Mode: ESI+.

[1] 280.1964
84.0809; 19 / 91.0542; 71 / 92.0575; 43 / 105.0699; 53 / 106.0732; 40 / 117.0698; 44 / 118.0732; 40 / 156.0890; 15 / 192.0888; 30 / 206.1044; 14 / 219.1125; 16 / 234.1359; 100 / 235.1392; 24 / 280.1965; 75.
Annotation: Best ion formula, uncertain: C20H24N+. What was isolated is the M+2 isotope of that ion. Retention 218 s.

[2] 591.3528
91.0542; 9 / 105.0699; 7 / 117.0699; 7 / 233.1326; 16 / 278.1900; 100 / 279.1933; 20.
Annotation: Fragments with one fitting formula: 117.0699 C9H9+, 105.0699 C8H9+, 91.0542 C7H7+. Formula: undetermined. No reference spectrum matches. Retention 219 s.

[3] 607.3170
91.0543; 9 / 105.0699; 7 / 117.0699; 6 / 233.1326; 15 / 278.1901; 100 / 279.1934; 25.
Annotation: Fragments with one fitting formula: 117.0699 C9H9+, 105.0699 C8H9+, 91.0543 C7H7+. Formula: undetermined. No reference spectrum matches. Retention 221 s.

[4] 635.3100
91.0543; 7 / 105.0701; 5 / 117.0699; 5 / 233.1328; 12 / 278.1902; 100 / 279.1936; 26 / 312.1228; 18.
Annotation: Fragments with one fitting formula: 105.0701 C8H9+, 91.0543 C7H7+. Formula: undetermined. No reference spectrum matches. Retention 225 s.

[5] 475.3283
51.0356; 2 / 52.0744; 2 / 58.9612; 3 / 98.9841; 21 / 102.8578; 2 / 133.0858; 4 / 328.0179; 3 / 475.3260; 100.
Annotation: Ion C24H44N4NaO4+, likely [M+Na]+ of C24H44N4O4; structure open. Another ion of the same compound would help confirm this. Confidence 0.76. Retention 226 s.

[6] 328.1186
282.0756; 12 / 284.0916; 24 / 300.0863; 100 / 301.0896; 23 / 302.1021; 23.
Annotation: Losses from the precursor: C2H4 to 300.0863, C2H6O to 282.0756. Tentative formulas, best first: C18H18NO5+ (77% of fragment height). Top candidate: [M+H]+ of C18H17NO5. Assuming C18H18NO5+: assigned ions: 302.1021 C16H16NO5+, 300.0863 C16H14NO5+, 284.0916 C16H14NO4+, 282.0756 C16H12NO4+. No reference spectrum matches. Retention 226 s.

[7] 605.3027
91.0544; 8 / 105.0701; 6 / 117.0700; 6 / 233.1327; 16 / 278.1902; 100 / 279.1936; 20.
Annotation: Fragments with one fitting formula: 117.0700 C9H9+, 105.0701 C8H9+, 91.0544 C7H7+. Formula: undetermined. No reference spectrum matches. Retention 226 s.

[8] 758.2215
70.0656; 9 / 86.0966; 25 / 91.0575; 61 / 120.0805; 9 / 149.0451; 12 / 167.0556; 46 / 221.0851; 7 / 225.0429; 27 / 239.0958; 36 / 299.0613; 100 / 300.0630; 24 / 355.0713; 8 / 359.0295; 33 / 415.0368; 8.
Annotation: Likely siloxane background ion. Confidence 0.95. Retention 231 s.

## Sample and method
Mass spectrometer: Q Exactive
Study design: Data set from a Q Exactive LC-MS/MS study of a cyclic peptide natural product, 94NPD2, which is similar to veraguamides. The runs include the sample, related fraction, blanks and a standard mix; no comparison between biological conditions is designed.
Preparation in this study: Thermo Vanquish UHPLC coupled to Q Exactive, data-dependent acquisition, positive ionisation mode.
Run type: standard
Method: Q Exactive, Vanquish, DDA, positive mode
Material: standard mix
Project: cyclic peptide 94NPD2 - positive mode
Keywords: gnps
